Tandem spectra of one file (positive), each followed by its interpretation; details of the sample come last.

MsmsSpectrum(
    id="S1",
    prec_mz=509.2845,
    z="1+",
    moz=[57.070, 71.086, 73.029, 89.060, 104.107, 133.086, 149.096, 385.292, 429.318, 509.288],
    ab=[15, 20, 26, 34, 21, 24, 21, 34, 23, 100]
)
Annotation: Neutral losses: HPO3 to 429.318. By mass alone: 104.107 C5H14NO+, 89.060 C4H9O2+, 73.029 C3H5O2+, 71.086 C5H11+, 57.070 C4H9+. Possible markers: 104.107 (choline), 89.060 (polyethylene glycol unit). Ranked ion formulas (unconfirmed): C26H41N2O8+ (score 0.15, explains 77%). It comes off at 5.7 min.

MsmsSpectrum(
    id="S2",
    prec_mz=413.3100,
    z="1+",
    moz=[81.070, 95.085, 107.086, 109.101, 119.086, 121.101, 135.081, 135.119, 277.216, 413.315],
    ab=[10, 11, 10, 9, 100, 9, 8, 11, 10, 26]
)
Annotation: By mass alone: 121.101 C9H13+, 119.086 C9H11+, 109.101 C8H13+, 107.086 C8H11+, 95.085 C7H11+, 81.070 C6H9+. It comes off at 5.6 min.

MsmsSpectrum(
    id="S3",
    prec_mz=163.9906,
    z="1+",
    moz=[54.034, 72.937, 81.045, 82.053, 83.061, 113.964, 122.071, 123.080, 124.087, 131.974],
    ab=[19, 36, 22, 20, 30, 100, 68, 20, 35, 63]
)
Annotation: Likely iron adduct ion: FeC5H6N3+. This scan alone may not settle the call. Confidence 0.81. It comes off at 5.7 min.

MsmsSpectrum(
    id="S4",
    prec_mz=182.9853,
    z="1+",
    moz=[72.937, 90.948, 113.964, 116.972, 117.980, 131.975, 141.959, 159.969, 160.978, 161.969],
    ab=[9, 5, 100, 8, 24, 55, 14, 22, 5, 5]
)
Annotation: Reads as inorganic or metal-containing ion. Confidence 0.80. It comes off at 5.7 min.

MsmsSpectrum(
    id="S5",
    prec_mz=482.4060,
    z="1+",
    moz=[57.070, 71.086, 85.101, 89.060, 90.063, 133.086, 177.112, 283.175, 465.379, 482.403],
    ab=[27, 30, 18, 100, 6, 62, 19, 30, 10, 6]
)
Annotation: C25H56NO7+; most likely C25H52O7 as [M+NH4]+. No structure assigned. Likely class: Organooxygen compounds. Confidence 0.86. It comes off at 5.6 min.
Candidates for C25H52O7 [M+NH4]+, with the chance of each: CCCCCCCCCCCCCOCCOCCOCCOCCOCCOCCO (0.28); CCCCCCCCCCCC(C)OCCOCCOCCOCCOCCOCCO (in silico) (0.06); other (0.66)
Peak formulas, by exact mass: 482.403 C25H56NO7+ (precursor); 465.379 C25H53O7+; 283.175 C12H27O7+; 85.101 C6H13+; 71.086 C5H11+; 57.070 C4H9+

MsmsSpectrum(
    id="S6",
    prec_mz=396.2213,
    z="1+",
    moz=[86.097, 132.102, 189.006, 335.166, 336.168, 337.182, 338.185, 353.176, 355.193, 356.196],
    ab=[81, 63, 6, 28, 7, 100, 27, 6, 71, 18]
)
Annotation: By mass alone: 86.097 C5H12N+. Possible markers: 86.097 (leucine or isoleucine immonium). Ranked ion formulas (unconfirmed): C21H34NO4S+ (score 0.47, explains 77%). It comes off at 5.5 min.

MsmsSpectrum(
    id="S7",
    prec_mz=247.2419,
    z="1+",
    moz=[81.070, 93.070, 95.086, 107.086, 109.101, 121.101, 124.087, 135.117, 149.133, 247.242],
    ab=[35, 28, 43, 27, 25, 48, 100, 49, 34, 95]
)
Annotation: The ion is C18H31+. Confidence 1.00. It comes off at 5.5 min.
Candidates, with the chance of each: octadeca-7,9,12-trien-6-ol, CCCCCC=CCC=CC=CC(O)CCCCC as [M+H-H2O]+ (0.16); octadeca-9,12,15-trien-8-ol, CCC=CCC=CCC=CC(O)CCCCCCC as [M+H-H2O]+ (0.08); octadeca-3,6,9,12-tetraene, CCC=CCC=CCC=CCC=CCCCCC as [M+H]+ (0.06); other (0.70)
Peak formulas, by exact mass: 247.242 C18H31+ (precursor); 149.133 C11H17+; 135.117 C10H15+; 121.101 C9H13+; 109.101 C8H13+; 107.086 C8H11+; 95.086 C7H11+; 93.070 C7H9+; 81.070 C6H9+

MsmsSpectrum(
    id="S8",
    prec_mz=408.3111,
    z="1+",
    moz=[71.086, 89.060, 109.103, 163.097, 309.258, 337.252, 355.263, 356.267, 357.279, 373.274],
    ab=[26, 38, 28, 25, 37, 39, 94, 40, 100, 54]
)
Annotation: The ion is C24H42NO4+. Confidence 1.00. It comes off at 5.5 min.
Peak formulas, by exact mass: 373.274 C24H37O3+; 355.263 C24H35O2+; 337.252 C24H33O+; 309.258 C23H33+; 163.097 C7H15O4+; 71.086 C5H11+

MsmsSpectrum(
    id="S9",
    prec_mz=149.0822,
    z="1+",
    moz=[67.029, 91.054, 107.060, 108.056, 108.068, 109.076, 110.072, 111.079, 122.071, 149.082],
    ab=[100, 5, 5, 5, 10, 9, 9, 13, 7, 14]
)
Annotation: C7H9N4+; most likely C7H8N4 as [M+H]+. No structure assigned. Confidence 0.79. It comes off at 5.7 min.
Candidates for C7H8N4 [M+H]+, with the chance of each: (2,6-dimethylpyrimidin-4-yl)cyanamide, Cc1cc(NC#N)nc(C)n1 (0.40); (4,6-Dimethylpyrimidin-2-yl)cyanamide, Cc1cc(C)nc(NC#N)n1 (0.14); 5,7-dimethyl-[1,2,4]triazolo[1,5-a]pyrimidine, Cc1cc(C)n2ncnc2n1 (0.10); other (0.36)
Peak formulas, by exact mass: 149.082 C7H9N4+ (precursor); 122.071 C6H8N3+; 110.072 C5H8N3+; 109.076 C6H9N2+; 108.068 C6H8N2+•; 108.056 C5H6N3+; 107.060 C6H7N2+; 67.029 C3H3N2+

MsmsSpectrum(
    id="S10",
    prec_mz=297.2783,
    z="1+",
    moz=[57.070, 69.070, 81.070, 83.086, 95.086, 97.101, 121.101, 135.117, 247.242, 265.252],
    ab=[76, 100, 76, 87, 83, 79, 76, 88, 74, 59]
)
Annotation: A weak lead: FA 18:1 methyl ester, C19H36O2, [M+H]+. Confidence 0.65. It comes off at 5.7 min.
Peak formulas, by exact mass: 265.252 C18H33O+; 247.242 C18H31+; 135.117 C10H15+; 121.101 C9H13+; 97.101 C7H13+; 95.086 C7H11+; 83.086 C6H11+; 81.070 C6H9+; 69.070 C5H9+; 57.070 C4H9+

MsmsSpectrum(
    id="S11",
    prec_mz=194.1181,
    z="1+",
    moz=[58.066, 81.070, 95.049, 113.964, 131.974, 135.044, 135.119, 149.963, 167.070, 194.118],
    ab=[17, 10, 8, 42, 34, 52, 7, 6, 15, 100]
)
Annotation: Tentatively (4-carboxyphenyl)methyl-trimethylazanium, C[N+](C)(C)Cc1ccc(C(=O)O)cc1 (C11H16NO2, [M]+). It comes off at 5.6 min.

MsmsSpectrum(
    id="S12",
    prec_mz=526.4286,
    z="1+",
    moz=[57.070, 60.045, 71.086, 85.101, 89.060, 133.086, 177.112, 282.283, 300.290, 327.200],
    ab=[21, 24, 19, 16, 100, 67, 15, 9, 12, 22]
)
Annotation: Best ion formula, uncertain: C27H60NO8+. Likely class: Organooxygen compounds. This scan alone may not settle the call. Confidence 0.82. It comes off at 5.7 min.
Peak formulas, by exact mass: 327.200 C14H31O8+; 85.101 C6H13+; 71.086 C5H11+; 57.070 C4H9+

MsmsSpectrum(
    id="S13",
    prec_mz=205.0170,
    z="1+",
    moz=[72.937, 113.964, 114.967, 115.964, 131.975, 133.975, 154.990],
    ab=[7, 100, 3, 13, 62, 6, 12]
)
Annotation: Reads as inorganic or metal-containing ion. Confidence 0.80. It comes off at 5.6 min.

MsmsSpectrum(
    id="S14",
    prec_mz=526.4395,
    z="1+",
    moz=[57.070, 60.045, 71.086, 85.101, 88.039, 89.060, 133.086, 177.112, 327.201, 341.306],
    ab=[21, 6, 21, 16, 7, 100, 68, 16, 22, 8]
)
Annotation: By mass alone: 89.060 C4H9O2+, 88.039 C3H6NO2+, 85.101 C6H13+, 71.086 C5H11+, 60.045 C2H6NO+, 57.070 C4H9+. Possible markers: 89.060 (polyethylene glycol unit). It comes off at 5.6 min.

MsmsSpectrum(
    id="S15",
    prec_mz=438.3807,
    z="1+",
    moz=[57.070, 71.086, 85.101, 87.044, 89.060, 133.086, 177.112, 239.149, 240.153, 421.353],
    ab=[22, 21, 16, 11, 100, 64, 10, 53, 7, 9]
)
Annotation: C23H52NO6+; most likely C23H48O6 as [M+NH4]+. No structure assigned. Confidence 0.88. It comes off at 5.6 min.
Candidates for C23H48O6 [M+NH4]+, with the chance of each: 2-[2-[2-[2-(2-tridecoxyethoxy)ethoxy]ethoxy]ethoxy]ethanol, CCCCCCCCCCCCCOCCOCCOCCOCCOCCO (0.13); CCCCCCCCCCCC(C)OCCOCCOCCOCCOCCO (in silico) (0.08); CCCCCCCC(CCCCC)OCCOCCOCCOCCOCCO (0.03); other (0.76)
Peak formulas, by exact mass: 421.353 C23H49O6+; 239.149 C10H23O6+; 87.044 C4H7O2+; 85.101 C6H13+; 71.086 C5H11+; 57.070 C4H9+

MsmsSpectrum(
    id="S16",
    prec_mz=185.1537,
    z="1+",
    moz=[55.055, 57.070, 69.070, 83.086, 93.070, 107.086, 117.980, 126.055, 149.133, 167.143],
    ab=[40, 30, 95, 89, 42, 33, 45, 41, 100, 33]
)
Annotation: [M+H]+ of C11H20O2; probably delta-Undecalactone, CCCCCCC1CCCC(=O)O1 or a near isomer. Confidence 0.78. It comes off at 5.5 min.
Candidates, with the chance of each: delta-Undecalactone, CCCCCCC1CCCC(=O)O1 as [M+H]+ (0.21); 11-hydroxyundecanoic acid, O=C(O)CCCCCCCCCCO as [M+H-H2O]+ (0.06); CCCCCCC1(C)CCC(=O)O1 as [M+H]+ (0.04); other (0.69)
Peak formulas, by exact mass: 167.143 C11H19O+; 149.133 C11H17+; 107.086 C8H11+; 93.070 C7H9+; 83.086 C6H11+; 69.070 C5H9+; 57.070 C4H9+; 55.055 C4H7+

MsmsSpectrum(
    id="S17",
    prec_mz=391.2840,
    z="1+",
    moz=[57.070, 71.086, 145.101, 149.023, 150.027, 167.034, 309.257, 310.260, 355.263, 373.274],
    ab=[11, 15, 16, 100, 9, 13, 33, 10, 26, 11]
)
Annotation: [M+H]+ of C24H38O4; probably 12-Ketolithocholic acid, CC(CCC(=O)O)C1CCC2C3CCC4CC(O)CCC4(C)C3CC(=O)C12C or a near isomer. Likely class: Steroids and steroid derivatives. Confidence 0.76. It comes off at 5.6 min.
Candidates for C24H38O4 [M+H]+, with the chance of each: 12-Ketolithocholic acid, CC(CCC(=O)O)C1CCC2C3CCC4CC(O)CCC4(C)C3CC(=O)C12C (0.29); 3beta-Hydroxy-11-oxo-5beta-cholan-24-oic Acid, CC(CCC(=O)O)C1CCC2C3CCC4CC(O)CCC4(C)C3C(=O)CC12C (0.12); 3alpha,7beta-Dihydroxy-5beta-chol-22-en-24-oic Acid, CC(C=CC(=O)O)C1CCC2C3C(O)CC4CC(O)CCC4(C)C3CCC12C (0.06); 7beta-Hydroxy-12-oxo-5beta-cholan-24-oic Acid, CC(CCC(=O)O)C1CCC2C3C(O)CC4CCCCC4(C)C3CC(=O)C12C (0.05); other (0.48)
Peak formulas, by exact mass: 373.274 C24H37O3+; 355.263 C24H35O2+; 309.257 C23H33+; 167.034 C8H7O4+; 149.023 C8H5O3+; 145.101 C11H13+; 71.086 C5H11+; 57.070 C4H9+

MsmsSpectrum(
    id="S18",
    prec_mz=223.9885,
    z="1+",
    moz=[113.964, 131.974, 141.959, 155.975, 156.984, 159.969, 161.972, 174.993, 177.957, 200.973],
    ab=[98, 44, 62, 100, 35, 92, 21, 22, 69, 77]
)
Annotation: Reads as inorganic or metal-containing ion. Confidence 0.80. It comes off at 5.6 min.

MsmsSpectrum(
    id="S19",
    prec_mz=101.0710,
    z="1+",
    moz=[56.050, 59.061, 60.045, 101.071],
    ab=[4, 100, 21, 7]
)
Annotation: C4H9N2O+; most likely C4H8N2O as [M+H]+. No structure assigned. Confidence 0.79. It comes off at 5.6 min.
Candidates for C4H8N2O [M+H]+, with the chance of each: N-(1-aminoethenyl)acetamide, C=C(N)NC(C)=O (0.19); N-(methyliminomethyl)acetamide, CN=CNC(C)=O (0.07); other (0.74)
Peak formulas, by exact mass: 101.071 C4H9N2O+ (precursor); 60.045 C2H6NO+; 59.061 C2H7N2+

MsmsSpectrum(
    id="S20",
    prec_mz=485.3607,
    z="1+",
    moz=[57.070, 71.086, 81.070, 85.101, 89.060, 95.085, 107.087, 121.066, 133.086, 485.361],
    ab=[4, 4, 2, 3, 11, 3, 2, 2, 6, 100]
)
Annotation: Best ion formula, uncertain: C31H49O4+. This scan alone may not settle the call. Confidence 0.52. It comes off at 5.5 min.
Peak formulas, by exact mass: 485.361 C31H49O4+ (precursor); 107.087 C8H11+; 95.085 C7H11+; 85.101 C6H13+; 81.070 C6H9+; 71.086 C5H11+; 57.070 C4H9+

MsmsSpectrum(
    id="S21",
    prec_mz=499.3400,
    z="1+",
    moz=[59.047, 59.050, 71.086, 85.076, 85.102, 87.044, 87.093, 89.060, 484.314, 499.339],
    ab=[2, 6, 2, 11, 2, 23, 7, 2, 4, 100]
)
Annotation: By mass alone: 89.060 C4H9O2+, 87.093 C4H11N2+, 87.044 C4H7O2+, 85.076 C4H9N2+, 71.086 C5H11+, 59.050 C3H7O+. It comes off at 5.7 min.

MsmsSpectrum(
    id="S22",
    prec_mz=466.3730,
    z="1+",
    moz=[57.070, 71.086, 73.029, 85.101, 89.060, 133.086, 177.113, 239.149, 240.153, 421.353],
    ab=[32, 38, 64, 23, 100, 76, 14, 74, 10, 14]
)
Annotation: C24H52NO7+; most likely C24H48O7 as [M+NH4]+. No structure assigned. Likely class: Carboxylic acids and derivatives. This scan alone may not settle the call. Confidence 0.84. It comes off at 5.7 min.
Candidates for C24H48O7 [M+NH4]+, with the chance of each: CCCCCCCCCCCCCC(=O)OCCOCCOCCOCCOCCO (0.06); CCCCCCCCCCCCCOCCOCCOCCOCCOCCOC=O (in silico) (0.05); CCCCCCCCCCCCOCCOCCOCCOCCOCCOC(C)=O (0.03); other (0.86)
Peak formulas, by exact mass: 421.353 C23H49O6+; 239.149 C10H23O6+; 85.101 C6H13+; 73.029 C3H5O2+; 71.086 C5H11+; 57.070 C4H9+

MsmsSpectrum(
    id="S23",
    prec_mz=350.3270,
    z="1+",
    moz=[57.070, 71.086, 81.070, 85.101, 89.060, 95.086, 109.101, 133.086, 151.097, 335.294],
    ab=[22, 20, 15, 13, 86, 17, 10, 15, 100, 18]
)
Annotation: Tentatively 2-[2-(2-tridecoxyethoxy)ethoxy]ethanol, CCCCCCCCCCCCCOCCOCCOCCO or a related isomer (C19H40O4, [M+NH4]+). Likely class: Organooxygen compounds. Confidence 0.55. It comes off at 5.6 min.
Candidates for C19H40O4 [M+NH4]+, with the chance of each: 2-[2-(2-tridecoxyethoxy)ethoxy]ethanol, CCCCCCCCCCCCCOCCOCCOCCO (0.55); 2-[2-[2-(11-methyldodecoxy)ethoxy]ethoxy]ethanol, CC(C)CCCCCCCCCCOCCOCCOCCO (0.07); other (0.38)
Peak formulas, by exact mass: 151.097 C6H15O4+; 109.101 C8H13+; 95.086 C7H11+; 85.101 C6H13+; 81.070 C6H9+; 71.086 C5H11+; 57.070 C4H9+

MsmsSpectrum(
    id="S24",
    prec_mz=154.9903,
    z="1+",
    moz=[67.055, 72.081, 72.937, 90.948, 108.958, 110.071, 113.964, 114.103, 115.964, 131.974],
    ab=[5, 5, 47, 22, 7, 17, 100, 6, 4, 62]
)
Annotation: Reads as inorganic or metal-containing ion. Confidence 0.80. It comes off at 5.5 min.

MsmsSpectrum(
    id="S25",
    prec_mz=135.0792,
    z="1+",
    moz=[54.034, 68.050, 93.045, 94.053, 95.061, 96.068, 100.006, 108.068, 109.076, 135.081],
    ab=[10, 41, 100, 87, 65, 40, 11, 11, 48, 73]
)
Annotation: Neutral losses: HCN to 108.068. By mass alone: 95.061 C5H7N2+, 93.045 C5H5N2+, 68.050 C4H6N+. It comes off at 5.7 min.

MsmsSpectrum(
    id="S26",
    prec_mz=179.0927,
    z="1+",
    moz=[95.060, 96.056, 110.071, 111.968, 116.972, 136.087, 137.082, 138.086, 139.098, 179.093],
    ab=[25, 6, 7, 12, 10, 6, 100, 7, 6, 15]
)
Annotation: C8H11N4O+; most likely C8H10N4O as [M+H]+. No structure assigned. Confidence 0.84. It comes off at 5.7 min.
Peak formulas, by exact mass: 179.093 C8H11N4O+ (precursor); 137.082 C6H9N4+; 136.087 C7H10N3+; 110.071 C5H8N3+; 96.056 C4H6N3+; 95.060 C5H7N2+

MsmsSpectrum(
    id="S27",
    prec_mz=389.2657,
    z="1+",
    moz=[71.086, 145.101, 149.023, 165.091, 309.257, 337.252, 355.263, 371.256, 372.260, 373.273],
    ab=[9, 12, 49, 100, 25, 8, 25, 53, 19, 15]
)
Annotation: Best ion formula, uncertain: C24H37O4+. This scan alone may not settle the call. Confidence 0.74. It comes off at 5.5 min.
Peak formulas, by exact mass: 371.256 C24H35O3+; 309.257 C23H33+; 165.091 C10H13O2+; 149.023 C8H5O3+; 145.101 C11H13+; 71.086 C5H11+

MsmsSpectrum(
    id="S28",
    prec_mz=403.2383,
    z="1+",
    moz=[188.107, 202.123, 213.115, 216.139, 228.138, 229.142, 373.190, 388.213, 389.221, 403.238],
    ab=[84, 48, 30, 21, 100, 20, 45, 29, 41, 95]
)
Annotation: Ranked ion formulas (unconfirmed): C26H31N2O2+ (score 0.53, explains 81%). Top candidate: [M+H]+ of C26H30N2O2. If C26H31N2O2+: fragment formulas: 389.221 C25H29N2O2+, 373.190 C24H25N2O2+, 228.138 C15H18NO+, 216.139 C14H18NO+, 202.123 C13H16NO+, 188.107 C12H14NO+. It comes off at 5.6 min.

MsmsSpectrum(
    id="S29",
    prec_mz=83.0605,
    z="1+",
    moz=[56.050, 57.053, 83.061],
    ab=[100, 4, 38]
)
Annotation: C4H7N2+; most likely C4H6N2 as [M+H]+. No structure assigned. Confidence 0.95. It comes off at 5.6 min.
Candidates for C4H6N2 [M+H]+, with the chance of each: Fomepizole, Cc1cn[nH]c1 (0.39); 4-methylimidazole, Cc1cnc[nH]1 (0.09); other (0.52)
Peak formulas, by exact mass: 83.061 C4H7N2+ (precursor); 56.050 C3H6N+

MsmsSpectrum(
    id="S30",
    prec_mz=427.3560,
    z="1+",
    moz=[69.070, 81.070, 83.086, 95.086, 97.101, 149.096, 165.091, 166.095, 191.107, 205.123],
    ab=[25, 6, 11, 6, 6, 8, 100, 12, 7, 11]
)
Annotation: C29H47O2+; most likely C29H46O2 as [M+H]+. No structure assigned. Likely class: Prenol lipids. Confidence 0.84. It comes off at 5.8 min.
Candidates for C29H46O2 [M+H]+, with the chance of each: CC(C)=CCCC(C)=CCCC(C)CCCC1(C)CCc2c(C)c(O)c(C)c(C)c2O1 (0.49); other (0.51)
Peak formulas, by exact mass: 205.123 C13H17O2+; 191.107 C12H15O2+; 165.091 C10H13O2+; 149.096 C10H13O+; 97.101 C7H13+; 95.086 C7H11+; 83.086 C6H11+; 81.070 C6H9+; 69.070 C5H9+

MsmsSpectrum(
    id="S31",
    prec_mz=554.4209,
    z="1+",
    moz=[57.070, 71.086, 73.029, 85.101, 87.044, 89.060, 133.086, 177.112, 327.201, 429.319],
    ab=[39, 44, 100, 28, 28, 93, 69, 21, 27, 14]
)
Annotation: By mass alone: 89.060 C4H9O2+, 87.044 C4H7O2+, 85.101 C6H13+, 73.029 C3H5O2+, 71.086 C5H11+, 57.070 C4H9+. Possible markers: 89.060 (polyethylene glycol unit). It comes off at 5.7 min.

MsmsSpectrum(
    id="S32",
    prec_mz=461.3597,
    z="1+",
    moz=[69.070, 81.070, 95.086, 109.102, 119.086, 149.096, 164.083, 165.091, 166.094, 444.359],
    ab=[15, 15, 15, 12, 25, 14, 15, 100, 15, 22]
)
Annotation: The ion is C29H49O4+. This scan alone may not settle the call. Confidence 0.97. It comes off at 5.7 min.
Candidates for C29H48O4 [M+H]+, with the chance of each: 13'-carboxy-alpha-tocopherol, Cc1c(C)c2c(c(C)c1O)CCC(C)(CCCC(C)CCCC(C)CCCC(C)C(=O)O)O2 (0.26); other (0.74)
Peak formulas, by exact mass: 444.359 C29H48O3+•; 165.091 C10H13O2+; 164.083 C10H12O2+•; 149.096 C10H13O+; 119.086 C9H11+; 109.102 C8H13+; 95.086 C7H11+; 81.070 C6H9+; 69.070 C5H9+

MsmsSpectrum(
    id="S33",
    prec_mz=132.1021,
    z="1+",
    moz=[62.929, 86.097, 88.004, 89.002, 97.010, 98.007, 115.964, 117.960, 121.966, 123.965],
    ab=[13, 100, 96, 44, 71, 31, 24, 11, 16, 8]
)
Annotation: Tentatively Leucine, CC(C)CC(N)C(=O)O or a related isomer (C6H13NO2, [M+H]+). Some main peaks are unassigned, so the spectrum may be mixed. It comes off at 5.7 min.

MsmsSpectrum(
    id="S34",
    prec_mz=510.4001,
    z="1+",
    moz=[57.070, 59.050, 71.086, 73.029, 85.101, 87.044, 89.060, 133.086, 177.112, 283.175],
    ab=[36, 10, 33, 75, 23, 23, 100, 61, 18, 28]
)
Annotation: C26H56NO8+; most likely C26H52O8 as [M+NH4]+. No structure assigned. Confidence 0.88. It comes off at 5.7 min.
Candidates for C26H52O8 [M+NH4]+, with the chance of each: CCCCCCCCCCCCCC(=O)OCCOCCOCCOCCOCCOCCO (0.30); other (0.70)
Peak formulas, by exact mass: 283.175 C12H27O7+; 177.112 C8H17O4+; 133.086 C6H13O3+; 89.060 C4H9O2+; 87.044 C4H7O2+; 85.101 C6H13+; 73.029 C3H5O2+; 71.086 C5H11+; 59.050 C3H7O+; 57.070 C4H9+

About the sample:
Organism: Mus musculus
Instrument: Q-Exactive
Preparation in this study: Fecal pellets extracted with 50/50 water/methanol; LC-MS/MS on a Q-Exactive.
Genotype: LDLR knockout
Time: collection 2
Extract: 50/50 water/methanol
Dose: 4 weeks
Cage: 12
Setting: On counter
Treatment: room air control
Latitude and longitude as deposited: 32.84 N, 117.26 W
Medium: high-fat diet
Material: feces
Data set: Mouse Fecal Metabolites
Keywords: Mouse, Fecal, Feces
Accession: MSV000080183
